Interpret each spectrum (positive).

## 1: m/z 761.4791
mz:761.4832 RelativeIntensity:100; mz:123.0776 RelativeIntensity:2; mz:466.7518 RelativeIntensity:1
Tentatively COCC1(O)OC(C2CC(C)C(C3(C)CCC(C4(C)CC(C)C5(OC(CC6CCC(C)C(C(C)C(=O)O)O6)CC(OC)C5C)O4)O3)O2)C(C)CC1C or a related isomer (C41H70O11, [M+Na]+). Another ion of the same compound would help confirm this. RT 3.1 min.
Fragment ions: 123.0776 C6H12NaO+; 761.4832 C41H70NaO11+ (precursor)

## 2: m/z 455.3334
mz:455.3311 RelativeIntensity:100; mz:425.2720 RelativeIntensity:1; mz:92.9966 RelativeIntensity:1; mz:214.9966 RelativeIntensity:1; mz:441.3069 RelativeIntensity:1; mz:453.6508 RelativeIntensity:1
Ion formula probably C24H48NaO6+. A better scan would help confirm this. RT 2.9 min.

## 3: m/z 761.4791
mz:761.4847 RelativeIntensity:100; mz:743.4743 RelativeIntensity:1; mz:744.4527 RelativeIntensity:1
Tentatively COC1CC(CCC2CCC(C)C(C(C)C(=O)O)O2)OC2(OC(C)(C3CCC(C)(C4OC(C5OC(O)(CO)C(C)CC5C)CC4C)O3)CC2C)C1C or a related isomer (C41H70O11, [M+Na]+). Another ion of the same compound would help confirm this. RT 3.1 min.
Fragment ions: 743.4743 C41H68NaO10+; 761.4847 C41H70NaO11+ (precursor)

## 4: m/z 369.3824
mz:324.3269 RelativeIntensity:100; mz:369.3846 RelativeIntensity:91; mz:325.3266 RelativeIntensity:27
Likely Stearamidopropyl dimethylamine, CCCCCCCCCCCCCCCCCC(=O)NCCCN(C)C or a close isomer (C23H48N2O, [M+H]+). Class: Fatty Acyls. RT 3.0 min.
Fragment ions: 324.3269 C21H42NO+; 369.3846 C23H49N2O+ (precursor)
Structure candidates for C23H48N2O [M+H]+, most likely first: Stearamidopropyl dimethylamine, CCCCCCCCCCCCCCCCCC(=O)NCCCN(C)C (78%); N-[3-(dimethylamino)propyl]-16-methylheptadecanamide, CC(C)CCCCCCCCCCCCCCC(=O)NCCCN(C)C (3%); not listed (19%)

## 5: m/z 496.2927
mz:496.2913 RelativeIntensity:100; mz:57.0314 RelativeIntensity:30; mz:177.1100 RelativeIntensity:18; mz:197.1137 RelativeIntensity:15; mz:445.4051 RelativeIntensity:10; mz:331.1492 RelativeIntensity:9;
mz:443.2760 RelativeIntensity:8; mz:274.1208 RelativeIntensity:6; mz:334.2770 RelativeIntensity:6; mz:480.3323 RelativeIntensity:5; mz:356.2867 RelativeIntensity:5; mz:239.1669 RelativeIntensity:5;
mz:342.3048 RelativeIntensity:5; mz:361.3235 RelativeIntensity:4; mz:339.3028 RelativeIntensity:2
Ion formula probably C28H44NNaO3P+. Another ion of the same compound would help confirm this. RT 3.0 min.

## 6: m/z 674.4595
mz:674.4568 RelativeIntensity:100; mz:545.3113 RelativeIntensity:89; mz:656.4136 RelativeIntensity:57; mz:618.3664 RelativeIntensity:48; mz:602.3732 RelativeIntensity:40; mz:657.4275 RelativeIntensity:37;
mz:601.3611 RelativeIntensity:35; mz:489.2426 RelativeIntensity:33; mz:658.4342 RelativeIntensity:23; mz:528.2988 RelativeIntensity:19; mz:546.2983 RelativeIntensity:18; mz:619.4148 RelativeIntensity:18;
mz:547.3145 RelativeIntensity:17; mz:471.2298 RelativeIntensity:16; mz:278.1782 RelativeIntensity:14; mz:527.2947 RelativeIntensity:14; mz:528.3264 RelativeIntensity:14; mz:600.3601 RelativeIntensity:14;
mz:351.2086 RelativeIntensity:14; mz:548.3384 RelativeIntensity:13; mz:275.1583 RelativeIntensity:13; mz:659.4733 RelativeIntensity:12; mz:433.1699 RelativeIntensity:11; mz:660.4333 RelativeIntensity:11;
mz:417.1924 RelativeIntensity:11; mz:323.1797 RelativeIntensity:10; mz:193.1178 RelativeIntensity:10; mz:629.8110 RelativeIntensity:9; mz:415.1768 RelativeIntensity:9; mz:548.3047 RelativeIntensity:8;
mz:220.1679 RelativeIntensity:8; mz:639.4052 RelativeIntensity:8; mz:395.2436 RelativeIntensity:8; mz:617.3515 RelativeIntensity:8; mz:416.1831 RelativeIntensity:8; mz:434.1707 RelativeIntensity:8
Ion formula C39H64NO8+; adduct and structure open. A better scan would help confirm this. RT 2.8 min.

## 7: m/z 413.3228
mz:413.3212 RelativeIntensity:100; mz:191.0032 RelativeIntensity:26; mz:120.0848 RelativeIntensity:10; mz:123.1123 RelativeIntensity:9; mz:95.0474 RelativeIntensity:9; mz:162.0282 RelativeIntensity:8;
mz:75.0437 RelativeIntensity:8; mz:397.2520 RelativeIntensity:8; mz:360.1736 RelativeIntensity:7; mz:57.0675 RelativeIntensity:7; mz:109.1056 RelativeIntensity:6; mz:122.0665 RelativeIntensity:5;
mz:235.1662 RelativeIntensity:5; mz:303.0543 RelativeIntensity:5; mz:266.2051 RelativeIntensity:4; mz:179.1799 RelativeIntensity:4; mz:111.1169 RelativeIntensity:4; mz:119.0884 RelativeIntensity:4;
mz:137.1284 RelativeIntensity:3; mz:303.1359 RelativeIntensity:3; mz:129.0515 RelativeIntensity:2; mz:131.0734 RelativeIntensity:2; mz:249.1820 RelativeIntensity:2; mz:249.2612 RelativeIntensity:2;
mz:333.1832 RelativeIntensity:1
Ion formula C24H45O5+; adduct and structure open. A better scan would help confirm this. RT 2.9 min.

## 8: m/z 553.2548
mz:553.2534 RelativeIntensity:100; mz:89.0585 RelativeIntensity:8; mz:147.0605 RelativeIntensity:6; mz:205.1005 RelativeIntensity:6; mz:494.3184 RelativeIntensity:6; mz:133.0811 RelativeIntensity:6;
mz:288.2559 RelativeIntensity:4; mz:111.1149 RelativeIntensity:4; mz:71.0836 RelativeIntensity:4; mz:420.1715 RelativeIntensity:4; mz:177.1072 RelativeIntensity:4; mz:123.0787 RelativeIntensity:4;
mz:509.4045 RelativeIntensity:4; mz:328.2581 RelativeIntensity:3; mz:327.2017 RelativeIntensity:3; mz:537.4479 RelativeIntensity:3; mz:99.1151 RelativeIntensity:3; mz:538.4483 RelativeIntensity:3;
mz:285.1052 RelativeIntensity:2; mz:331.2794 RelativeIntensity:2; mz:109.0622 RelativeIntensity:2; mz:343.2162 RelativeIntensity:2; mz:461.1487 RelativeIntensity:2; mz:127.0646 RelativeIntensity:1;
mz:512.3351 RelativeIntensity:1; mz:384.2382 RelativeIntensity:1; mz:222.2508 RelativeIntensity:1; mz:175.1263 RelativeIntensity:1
Low-mass fragments fit 111.1149 C8H15+, 99.1151 C7H15+, 89.0585 C4H9O2+. No formula scored well. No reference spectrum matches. RT 2.8 min.

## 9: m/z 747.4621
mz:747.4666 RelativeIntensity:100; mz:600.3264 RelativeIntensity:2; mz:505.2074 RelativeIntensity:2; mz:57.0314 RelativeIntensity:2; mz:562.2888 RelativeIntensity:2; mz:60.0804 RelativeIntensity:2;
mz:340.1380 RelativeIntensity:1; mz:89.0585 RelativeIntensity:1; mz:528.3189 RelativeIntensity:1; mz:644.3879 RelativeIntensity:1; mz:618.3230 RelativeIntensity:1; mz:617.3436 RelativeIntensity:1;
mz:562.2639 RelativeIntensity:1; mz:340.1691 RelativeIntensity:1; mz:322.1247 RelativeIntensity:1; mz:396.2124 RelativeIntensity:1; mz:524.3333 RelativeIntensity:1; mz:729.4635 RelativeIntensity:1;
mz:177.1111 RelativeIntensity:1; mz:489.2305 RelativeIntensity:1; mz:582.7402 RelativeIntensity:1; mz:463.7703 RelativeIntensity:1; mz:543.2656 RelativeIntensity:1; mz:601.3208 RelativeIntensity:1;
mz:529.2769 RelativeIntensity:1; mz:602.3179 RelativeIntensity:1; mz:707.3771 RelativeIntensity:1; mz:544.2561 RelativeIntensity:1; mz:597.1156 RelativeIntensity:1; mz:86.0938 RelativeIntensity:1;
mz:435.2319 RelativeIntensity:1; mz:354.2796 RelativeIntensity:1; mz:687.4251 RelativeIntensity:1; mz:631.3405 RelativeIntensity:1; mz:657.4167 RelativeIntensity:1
Ion formula C40H68NaO11+; adduct and structure open. A better scan would help confirm this. RT 2.8 min.

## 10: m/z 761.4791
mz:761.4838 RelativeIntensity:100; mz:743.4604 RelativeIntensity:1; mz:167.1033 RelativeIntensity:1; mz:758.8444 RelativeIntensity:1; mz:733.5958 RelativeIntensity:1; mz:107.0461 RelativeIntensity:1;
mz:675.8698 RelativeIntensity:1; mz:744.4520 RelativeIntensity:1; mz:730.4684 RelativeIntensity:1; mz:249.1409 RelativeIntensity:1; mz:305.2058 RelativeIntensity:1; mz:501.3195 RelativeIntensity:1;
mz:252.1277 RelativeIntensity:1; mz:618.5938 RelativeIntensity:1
Ion formula probably C41H70NaO11+. Another ion of the same compound would help confirm this. RT 3.1 min.

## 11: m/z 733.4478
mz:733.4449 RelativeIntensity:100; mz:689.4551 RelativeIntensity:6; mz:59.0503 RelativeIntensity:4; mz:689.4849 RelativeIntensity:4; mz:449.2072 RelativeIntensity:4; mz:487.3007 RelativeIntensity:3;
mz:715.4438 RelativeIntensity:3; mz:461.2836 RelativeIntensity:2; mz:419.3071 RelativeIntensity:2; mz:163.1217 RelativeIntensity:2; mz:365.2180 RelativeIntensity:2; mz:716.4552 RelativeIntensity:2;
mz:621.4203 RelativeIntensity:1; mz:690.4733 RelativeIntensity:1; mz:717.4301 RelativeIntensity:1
Neutral losses: CO2 to 689.4551. Low-mass fragments fit 59.0503 C3H7O+. No formula scored well. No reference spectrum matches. RT 3.1 min.

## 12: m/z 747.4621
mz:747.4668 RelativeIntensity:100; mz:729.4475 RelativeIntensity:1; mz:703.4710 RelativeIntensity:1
Likely Nigericin, COC1CC(CC2CCC(C)C(C(C)C(=O)O)O2)OC2(OC(C)(C3CCC(C)(C4OC(C5OC(O)(CO)C(C)CC5C)CC4C)O3)CC2C)C1C or a close isomer (C40H68O11, [M+Na]+). RT 3.2 min.
Fragment ions: 703.4710 C39H68NaO9+; 729.4475 C40H66NaO10+; 747.4668 C40H68NaO11+ (precursor)
Structure candidates for C40H68O11 [M+Na]+, most likely first: Nigericin, COC1CC(CC2CCC(C)C(C(C)C(=O)O)O2)OC2(OC(C)(C3CCC(C)(C4OC(C5OC(O)(CO)C(C)CC5C)CC4C)O3)CC2C)C1C (22%); COC1CC(CC(O)CCC(C)=CC(C)C(=O)O)OC2(OC(C)(C3CCC(C)(C4OC(C5OC(O)(CO)C(C)CC5C)CC4C)O3)CC2C)C1C (4%); not listed (74%)

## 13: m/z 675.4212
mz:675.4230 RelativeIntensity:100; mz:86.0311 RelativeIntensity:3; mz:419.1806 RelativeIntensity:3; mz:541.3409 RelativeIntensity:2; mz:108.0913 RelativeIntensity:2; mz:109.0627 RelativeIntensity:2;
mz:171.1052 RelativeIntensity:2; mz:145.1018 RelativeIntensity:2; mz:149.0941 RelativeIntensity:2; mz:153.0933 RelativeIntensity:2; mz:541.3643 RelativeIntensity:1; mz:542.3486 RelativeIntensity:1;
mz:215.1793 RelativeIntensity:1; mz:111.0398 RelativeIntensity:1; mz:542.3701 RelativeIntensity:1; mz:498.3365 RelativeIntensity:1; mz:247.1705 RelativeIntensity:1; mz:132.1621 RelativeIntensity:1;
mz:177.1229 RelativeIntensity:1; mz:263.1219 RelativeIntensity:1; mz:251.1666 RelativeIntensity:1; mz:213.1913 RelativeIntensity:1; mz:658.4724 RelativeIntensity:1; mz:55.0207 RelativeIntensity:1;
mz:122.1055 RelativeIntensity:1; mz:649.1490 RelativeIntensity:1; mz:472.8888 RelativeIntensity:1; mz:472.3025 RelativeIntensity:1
Likely formula C40H60O7 ([M+Na]+, ion C40H60NaO7+). A better scan would help confirm this. RT 3.2 min.
Fragment ions: 109.0627 C5H10NaO+; 111.0398 C4H8NaO2+; 145.1018 C11H13+; 177.1229 C10H18NaO+; 215.1793 C16H23+; 247.1705 C16H23O2+; 263.1219 C13H20NaO4+; 419.1806 C24H28NaO5+; 675.4230 C40H60NaO7+ (precursor)

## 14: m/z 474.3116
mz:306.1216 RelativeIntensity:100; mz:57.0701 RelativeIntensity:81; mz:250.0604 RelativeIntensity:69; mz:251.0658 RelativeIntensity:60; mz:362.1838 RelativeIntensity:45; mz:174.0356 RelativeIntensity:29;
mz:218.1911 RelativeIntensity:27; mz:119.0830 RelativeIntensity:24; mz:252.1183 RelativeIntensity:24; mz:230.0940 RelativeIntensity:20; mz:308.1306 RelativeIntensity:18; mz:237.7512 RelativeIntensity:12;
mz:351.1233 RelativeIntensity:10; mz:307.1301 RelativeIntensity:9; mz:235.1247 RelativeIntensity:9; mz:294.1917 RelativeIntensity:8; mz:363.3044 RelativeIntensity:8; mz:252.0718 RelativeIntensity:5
Likely formula C28H44NO3P ([M+H]+, ion C28H45NO3P+). Class: Benzene and substituted derivatives. RT 3.0 min.
Fragment ions: 57.0701 C4H9+; 218.1911 C15H24N+; 250.0604 C12H13NO3P+; 306.1216 C16H21NO3P+; 362.1838 C20H29NO3P+; 363.3044 C27H39+
Structure candidates for C28H44NO3P [M+H]+, most likely first: CC(C)(C)c1ccc(OP(N)(=O)Oc2ccc(C(C)(C)C)cc2C(C)(C)C)c(C(C)(C)C)c1 (in silico) (18%); not listed (82%)

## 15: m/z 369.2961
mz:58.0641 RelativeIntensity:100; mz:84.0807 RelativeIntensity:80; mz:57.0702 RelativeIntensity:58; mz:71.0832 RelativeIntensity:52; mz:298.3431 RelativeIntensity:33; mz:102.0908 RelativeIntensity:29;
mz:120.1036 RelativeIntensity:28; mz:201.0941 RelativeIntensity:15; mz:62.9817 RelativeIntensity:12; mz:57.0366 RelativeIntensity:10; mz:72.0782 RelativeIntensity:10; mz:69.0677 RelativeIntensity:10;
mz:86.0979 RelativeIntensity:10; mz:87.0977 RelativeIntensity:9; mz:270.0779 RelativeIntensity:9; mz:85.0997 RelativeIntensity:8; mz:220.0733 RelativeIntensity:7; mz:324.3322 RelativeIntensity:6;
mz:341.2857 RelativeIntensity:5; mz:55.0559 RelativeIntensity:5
Reads as siloxane background ion. A better scan would help confirm this. RT 2.9 min.

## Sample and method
Organism: Antarctic bacteria
Acquired on: Agilent QTOF
Data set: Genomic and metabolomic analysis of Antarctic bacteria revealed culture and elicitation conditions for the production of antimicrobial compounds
Tags: Metabolome, Antarctic, Bacteria
